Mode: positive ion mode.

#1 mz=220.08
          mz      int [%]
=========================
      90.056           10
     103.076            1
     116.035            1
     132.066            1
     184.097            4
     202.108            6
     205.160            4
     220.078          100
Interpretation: By mass alone: 90.056 C3H8NO2+. No confident formula. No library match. RT = 7.4 min

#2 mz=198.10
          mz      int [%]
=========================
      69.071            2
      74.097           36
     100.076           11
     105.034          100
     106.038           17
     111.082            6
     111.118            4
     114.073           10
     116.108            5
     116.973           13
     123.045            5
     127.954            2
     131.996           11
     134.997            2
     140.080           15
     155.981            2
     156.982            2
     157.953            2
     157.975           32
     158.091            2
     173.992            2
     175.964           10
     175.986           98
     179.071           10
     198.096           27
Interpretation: By mass alone: 74.097 C4H12N+. No confident formula. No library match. RT = 7.4 min

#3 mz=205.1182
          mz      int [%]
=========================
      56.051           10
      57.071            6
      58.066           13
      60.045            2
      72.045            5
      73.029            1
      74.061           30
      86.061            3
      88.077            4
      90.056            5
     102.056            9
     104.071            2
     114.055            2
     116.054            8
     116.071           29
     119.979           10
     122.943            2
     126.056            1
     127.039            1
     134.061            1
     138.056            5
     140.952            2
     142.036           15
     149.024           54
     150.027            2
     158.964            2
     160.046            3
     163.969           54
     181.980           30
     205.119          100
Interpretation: By mass alone: 116.071 C5H10NO2+, 102.056 C4H8NO2+, 90.056 C3H8NO2+, 88.077 C4H10NO+, 86.061 C4H8NO+, 74.061 C3H8NO+, 72.045 C3H6NO+, 58.066 C3H8N+, 57.071 C4H9+. No confident formula. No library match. RT = 7.3 min

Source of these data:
Sample origin: Avena barbata
Acquired on: Q Exactive
Preparation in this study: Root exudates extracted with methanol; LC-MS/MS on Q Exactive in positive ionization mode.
Time: 3 weeks
Material: root exudate
Extract: methanol
Setting: hydroponic culture
Method: positive mode, MS/MS, Q Exactive
Project: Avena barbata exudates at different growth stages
Keywords: Plant exudates, LCMS, Avena
